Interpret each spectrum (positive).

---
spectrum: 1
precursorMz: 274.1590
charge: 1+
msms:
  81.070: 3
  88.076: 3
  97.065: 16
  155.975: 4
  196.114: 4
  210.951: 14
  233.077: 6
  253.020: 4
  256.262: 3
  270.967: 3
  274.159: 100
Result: Composition C20H20N+; not identified further. Another ion of the same compound would help confirm this. tR 351 s.

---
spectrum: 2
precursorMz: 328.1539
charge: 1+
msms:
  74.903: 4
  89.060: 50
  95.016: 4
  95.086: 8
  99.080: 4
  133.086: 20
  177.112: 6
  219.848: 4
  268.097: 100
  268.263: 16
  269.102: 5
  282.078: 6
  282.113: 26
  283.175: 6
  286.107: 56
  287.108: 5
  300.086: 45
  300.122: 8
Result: Tentative composition C19H22NO4+. Another ion of the same compound would help confirm this. Confidence 0.70. tR 357 s.
Peak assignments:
- 95.086 C7H11+
- 99.080 C6H11O+
- 268.097 C16H14NO3+ (loss of C3H8O)
- 282.113 C17H16NO3+ (loss of C2H6O)
- 286.107 C16H16NO4+ (loss of C3H6)
- 300.122 C17H18NO4+ (loss of C2H4)

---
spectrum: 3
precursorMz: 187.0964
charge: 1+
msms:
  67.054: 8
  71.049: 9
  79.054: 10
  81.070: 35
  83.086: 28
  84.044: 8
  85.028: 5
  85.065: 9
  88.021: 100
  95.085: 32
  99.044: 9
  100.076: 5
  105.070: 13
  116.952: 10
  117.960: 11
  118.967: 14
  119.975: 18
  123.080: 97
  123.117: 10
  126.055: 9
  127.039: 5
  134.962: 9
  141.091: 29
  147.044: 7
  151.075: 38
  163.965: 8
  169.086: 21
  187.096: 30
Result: Likely formula C9H14O4 ([M+H]+, ion C9H15O4+). Confidence 0.90. tR 369 s.
Peak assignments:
- 67.054 C5H7+
- 71.049 C4H7O+
- 79.054 C6H7+
- 81.070 C6H9+
- 83.086 C6H11+
- 85.028 C4H5O2+
- 85.065 C5H9O+
- 95.085 C7H11+ (loss of C2H4O4)
- 99.044 C5H7O2+ (loss of C4H8O2)
- 105.070 C8H9+ (loss of CH6O4)
- 123.080 C8H11O+ (loss of CH2O2 + H2O)
- 127.039 C6H7O3+ (loss of C3H8O)
- 141.091 C8H13O2+ (loss of CH2O2)
- 151.075 C9H11O2+ (loss of 2 H2O)
- 169.086 C9H13O3+ (loss of H2O)
- 187.096 C9H15O4+ precursor

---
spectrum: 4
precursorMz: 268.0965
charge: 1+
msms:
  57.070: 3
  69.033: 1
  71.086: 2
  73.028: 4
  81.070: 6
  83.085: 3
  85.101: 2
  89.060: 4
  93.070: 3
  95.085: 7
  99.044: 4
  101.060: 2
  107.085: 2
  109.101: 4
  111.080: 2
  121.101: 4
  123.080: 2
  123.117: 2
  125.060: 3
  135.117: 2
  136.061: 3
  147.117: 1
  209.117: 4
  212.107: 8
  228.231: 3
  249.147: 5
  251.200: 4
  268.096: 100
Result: Tentative composition C16H14NO3+. This spectrum alone may not be enough to confirm it. tR 369 s.

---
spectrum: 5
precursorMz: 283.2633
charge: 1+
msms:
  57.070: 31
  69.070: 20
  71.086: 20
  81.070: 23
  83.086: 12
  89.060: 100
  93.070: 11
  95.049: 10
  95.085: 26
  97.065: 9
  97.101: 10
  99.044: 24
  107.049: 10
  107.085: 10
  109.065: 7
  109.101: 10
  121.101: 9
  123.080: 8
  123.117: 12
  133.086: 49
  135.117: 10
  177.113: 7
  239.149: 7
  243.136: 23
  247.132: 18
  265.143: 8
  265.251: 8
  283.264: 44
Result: Likely formula C18H34O2 ([M+H]+, ion C18H35O2+). Confidence 0.88. tR 387 s.
Peak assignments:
- 57.070 C4H9+
- 69.070 C5H9+
- 71.086 C5H11+
- 81.070 C6H9+
- 83.086 C6H11+
- 93.070 C7H9+
- 95.049 C6H7O+
- 95.085 C7H11+
- 97.065 C6H9O+
- 97.101 C7H13+
- 99.044 C5H7O2+
- 107.085 C8H11+
- 109.065 C7H9O+
- 109.101 C8H13+
- 121.101 C9H13+
- 123.080 C8H11O+
- 123.117 C9H15+
- 135.117 C10H15+
- 283.264 C18H35O2+ precursor

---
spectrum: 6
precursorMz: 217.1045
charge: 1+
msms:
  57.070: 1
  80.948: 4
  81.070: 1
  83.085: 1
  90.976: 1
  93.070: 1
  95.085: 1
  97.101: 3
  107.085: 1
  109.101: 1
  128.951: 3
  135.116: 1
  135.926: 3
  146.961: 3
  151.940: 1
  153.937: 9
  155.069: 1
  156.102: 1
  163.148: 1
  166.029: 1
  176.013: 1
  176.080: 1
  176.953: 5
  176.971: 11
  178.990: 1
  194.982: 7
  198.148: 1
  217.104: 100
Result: Tentative composition C8H18NaO5+. This spectrum alone may not be enough to confirm it. tR 388 s.

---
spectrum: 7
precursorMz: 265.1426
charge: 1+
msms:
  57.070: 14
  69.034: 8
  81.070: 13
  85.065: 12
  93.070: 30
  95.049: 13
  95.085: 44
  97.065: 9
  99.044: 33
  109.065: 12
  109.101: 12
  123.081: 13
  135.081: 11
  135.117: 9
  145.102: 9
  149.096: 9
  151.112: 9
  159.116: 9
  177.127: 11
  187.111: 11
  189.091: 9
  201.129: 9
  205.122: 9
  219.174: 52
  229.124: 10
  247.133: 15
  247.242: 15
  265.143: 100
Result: Tentative composition C15H21O4+. Confidence 0.81. tR 394 s.
Peak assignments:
- 57.070 C4H9+
- 69.034 C4H5O+
- 81.070 C6H9+
- 85.065 C5H9O+
- 93.070 C7H9+
- 95.049 C6H7O+
- 95.085 C7H11+
- 97.065 C6H9O+
- 99.044 C5H7O2+
- 109.065 C7H9O+
- 109.101 C8H13+
- 123.081 C8H11O+
- 135.081 C9H11O+
- 135.117 C10H15+
- 149.096 C10H13O+
- 151.112 C10H15O+
- 159.116 C12H15+
- 177.127 C12H17O+ (loss of C3H4O3)
- 187.111 C13H15O+ (loss of C2H6O3)
- 189.091 C12H13O2+ (loss of C3H8O2)
- 205.122 C13H17O2+ (loss of C2H4O2)
- 247.133 C15H19O3+ (loss of H2O)
- 265.143 C15H21O4+ precursor

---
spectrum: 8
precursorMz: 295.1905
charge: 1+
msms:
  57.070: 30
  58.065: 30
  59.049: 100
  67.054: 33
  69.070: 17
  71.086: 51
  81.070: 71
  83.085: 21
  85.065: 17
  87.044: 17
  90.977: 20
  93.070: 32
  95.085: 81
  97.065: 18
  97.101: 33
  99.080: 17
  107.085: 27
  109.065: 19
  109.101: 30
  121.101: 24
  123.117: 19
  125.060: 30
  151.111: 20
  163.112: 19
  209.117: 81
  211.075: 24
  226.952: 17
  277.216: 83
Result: Likely formula C17H26O4 ([M+H]+, ion C17H27O4+). Confidence 0.86. tR 410 s.
Peak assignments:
- 57.070 C4H9+
- 59.049 C3H7O+
- 67.054 C5H7+
- 69.070 C5H9+
- 71.086 C5H11+
- 81.070 C6H9+
- 83.085 C6H11+
- 85.065 C5H9O+
- 87.044 C4H7O2+
- 93.070 C7H9+
- 95.085 C7H11+
- 97.065 C6H9O+
- 97.101 C7H13+
- 99.080 C6H11O+
- 107.085 C8H11+
- 109.065 C7H9O+
- 109.101 C8H13+
- 121.101 C9H13+
- 123.117 C9H15+
- 125.060 C7H9O2+
- 151.111 C10H15O+
- 163.112 C11H15O+
- 209.117 C12H17O3+ (loss of C5H10O)

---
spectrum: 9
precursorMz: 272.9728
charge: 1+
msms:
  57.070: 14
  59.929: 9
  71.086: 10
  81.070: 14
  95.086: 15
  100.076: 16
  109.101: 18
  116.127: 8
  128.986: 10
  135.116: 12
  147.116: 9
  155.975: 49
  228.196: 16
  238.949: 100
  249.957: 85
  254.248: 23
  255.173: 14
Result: Fragments with one fitting formula: 71.086 C5H11+, 57.070 C4H9+. tR 425 s.

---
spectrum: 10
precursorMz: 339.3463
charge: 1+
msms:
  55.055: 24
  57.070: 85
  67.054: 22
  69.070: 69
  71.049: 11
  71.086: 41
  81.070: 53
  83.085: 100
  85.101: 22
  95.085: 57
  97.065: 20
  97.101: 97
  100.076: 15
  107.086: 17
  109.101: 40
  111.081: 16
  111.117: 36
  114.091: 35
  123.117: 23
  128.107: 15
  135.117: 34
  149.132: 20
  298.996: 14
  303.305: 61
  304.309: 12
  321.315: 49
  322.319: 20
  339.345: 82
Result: Fragments with one fitting formula: 128.107 C7H14NO+, 123.117 C9H15+, 114.091 C6H12NO+, 111.117 C8H15+, 111.081 C7H11O+, 109.101 C8H13+, 107.086 C8H11+, 100.076 C5H10NO+, 97.101 C7H13+, 97.065 C6H9O+, 95.085 C7H11+, 85.101 C6H13+, 83.085 C6H11+, 81.070 C6H9+, 71.086 C5H11+, 71.049 C4H7O+, 69.070 C5H9+, 67.054 C5H7+, 57.070 C4H9+, 55.055 C4H7+. tR 432 s.

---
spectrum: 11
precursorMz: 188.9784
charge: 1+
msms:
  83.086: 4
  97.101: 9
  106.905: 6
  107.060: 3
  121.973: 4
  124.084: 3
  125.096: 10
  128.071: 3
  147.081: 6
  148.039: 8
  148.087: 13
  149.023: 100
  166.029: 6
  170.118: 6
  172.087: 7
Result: Unassigned. tR 444 s.

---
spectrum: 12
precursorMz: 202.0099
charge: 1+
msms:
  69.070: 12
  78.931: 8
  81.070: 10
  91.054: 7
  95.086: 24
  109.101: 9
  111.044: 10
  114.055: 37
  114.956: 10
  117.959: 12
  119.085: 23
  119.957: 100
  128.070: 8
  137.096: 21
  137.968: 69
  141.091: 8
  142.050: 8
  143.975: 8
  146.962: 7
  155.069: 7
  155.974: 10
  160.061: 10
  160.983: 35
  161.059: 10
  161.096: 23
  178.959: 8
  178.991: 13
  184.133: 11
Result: No confident match or formula. tR 461 s.

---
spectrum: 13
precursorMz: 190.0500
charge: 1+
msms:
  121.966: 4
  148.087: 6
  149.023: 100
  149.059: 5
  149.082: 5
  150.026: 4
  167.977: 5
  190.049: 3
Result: Tentative composition C10H8NO3+. Another ion of the same compound would help confirm this. Confidence 0.77. tR 469 s.
Peak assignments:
- 149.023 C8H5O3+ (loss of C2H3N)
- 190.049 C10H8NO3+ precursor

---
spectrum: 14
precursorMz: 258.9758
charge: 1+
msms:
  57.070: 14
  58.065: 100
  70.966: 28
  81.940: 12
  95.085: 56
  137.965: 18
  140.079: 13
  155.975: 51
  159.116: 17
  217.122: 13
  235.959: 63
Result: Fragments with one fitting formula: 58.065 C3H8N+, 57.070 C4H9+. tR 469 s.

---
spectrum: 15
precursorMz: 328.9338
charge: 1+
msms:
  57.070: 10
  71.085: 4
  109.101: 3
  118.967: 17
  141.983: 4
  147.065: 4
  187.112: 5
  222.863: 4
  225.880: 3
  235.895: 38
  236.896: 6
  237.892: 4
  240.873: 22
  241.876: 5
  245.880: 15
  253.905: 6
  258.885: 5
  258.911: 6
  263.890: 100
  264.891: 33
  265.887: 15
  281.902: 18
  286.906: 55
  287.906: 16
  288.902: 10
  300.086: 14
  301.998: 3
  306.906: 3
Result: Likely inorganic or metal-containing ion. Confidence 0.80. tR 487 s.

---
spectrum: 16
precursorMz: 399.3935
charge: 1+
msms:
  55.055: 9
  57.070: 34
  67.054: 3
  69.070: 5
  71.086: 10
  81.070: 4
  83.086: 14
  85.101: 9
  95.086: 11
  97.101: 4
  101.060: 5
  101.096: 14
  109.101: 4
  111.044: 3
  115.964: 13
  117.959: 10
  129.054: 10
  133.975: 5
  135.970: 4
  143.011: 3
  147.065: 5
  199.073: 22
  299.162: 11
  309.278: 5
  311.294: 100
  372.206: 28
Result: Fragments with one fitting formula: 147.065 C6H11O4+, 129.054 C6H9O3+, 101.096 C6H13O+, 95.086 C7H11+, 85.101 C6H13+, 83.086 C6H11+, 71.086 C5H11+, 57.070 C4H9+, 55.055 C4H7+. Candidate ion formulas, none certain: C24H51N2O2+ (58% of fragment height). tR 488 s.

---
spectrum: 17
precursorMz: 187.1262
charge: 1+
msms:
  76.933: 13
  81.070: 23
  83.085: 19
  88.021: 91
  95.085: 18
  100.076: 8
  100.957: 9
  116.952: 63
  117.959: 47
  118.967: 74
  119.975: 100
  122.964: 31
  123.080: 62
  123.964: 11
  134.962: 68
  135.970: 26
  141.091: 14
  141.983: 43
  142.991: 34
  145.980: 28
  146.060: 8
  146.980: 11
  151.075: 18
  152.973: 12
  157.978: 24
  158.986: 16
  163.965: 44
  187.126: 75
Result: Tentative composition C9H19N2S+. This spectrum alone may not be enough to confirm it. Much of the strong signal is not assigned to this ion. tR 488 s.

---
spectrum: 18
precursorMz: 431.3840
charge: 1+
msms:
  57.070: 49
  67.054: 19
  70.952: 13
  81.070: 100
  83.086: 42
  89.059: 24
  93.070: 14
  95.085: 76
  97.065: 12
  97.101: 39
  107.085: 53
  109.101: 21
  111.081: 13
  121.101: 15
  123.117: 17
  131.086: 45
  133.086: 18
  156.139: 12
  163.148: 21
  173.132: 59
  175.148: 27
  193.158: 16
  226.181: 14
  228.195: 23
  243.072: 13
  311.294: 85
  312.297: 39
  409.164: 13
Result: Fragments with one fitting formula: 173.132 C13H17+, 163.148 C12H19+, 133.086 C6H13O3+, 131.086 C10H11+, 123.117 C9H15+, 121.101 C9H13+, 111.081 C7H11O+, 109.101 C8H13+, 107.085 C8H11+, 97.101 C7H13+, 97.065 C6H9O+, 95.085 C7H11+, 93.070 C7H9+, 89.059 C4H9O2+, 83.086 C6H11+, 81.070 C6H9+, 67.054 C5H7+, 57.070 C4H9+. Possible markers: 133.086 (polyethylene glycol unit), 89.059 (polyethylene glycol unit). tR 501 s.

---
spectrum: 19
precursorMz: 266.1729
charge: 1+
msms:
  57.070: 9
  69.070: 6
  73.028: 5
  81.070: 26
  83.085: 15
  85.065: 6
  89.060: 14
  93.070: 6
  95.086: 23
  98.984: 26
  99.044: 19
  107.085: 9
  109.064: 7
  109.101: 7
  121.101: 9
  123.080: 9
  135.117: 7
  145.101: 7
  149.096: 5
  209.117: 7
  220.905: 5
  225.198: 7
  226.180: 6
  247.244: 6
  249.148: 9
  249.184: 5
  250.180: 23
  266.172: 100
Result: Fragments with one fitting formula: 109.101 C8H13+, 107.085 C8H11+, 99.044 C5H7O2+, 95.086 C7H11+, 89.060 C4H9O2+, 85.065 C5H9O+, 83.085 C6H11+, 81.070 C6H9+, 73.028 C3H5O2+, 69.070 C5H9+, 57.070 C4H9+. Possible markers: 89.060 (polyethylene glycol unit). tR 501 s.

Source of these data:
Instrument: Q Exactive
Study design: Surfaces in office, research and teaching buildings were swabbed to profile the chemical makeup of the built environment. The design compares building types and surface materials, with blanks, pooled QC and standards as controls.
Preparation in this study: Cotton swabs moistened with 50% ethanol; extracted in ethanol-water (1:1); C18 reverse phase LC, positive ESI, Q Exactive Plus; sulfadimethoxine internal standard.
Method: C18 positive ESI Q Exactive Plus
Run type: standard
Project: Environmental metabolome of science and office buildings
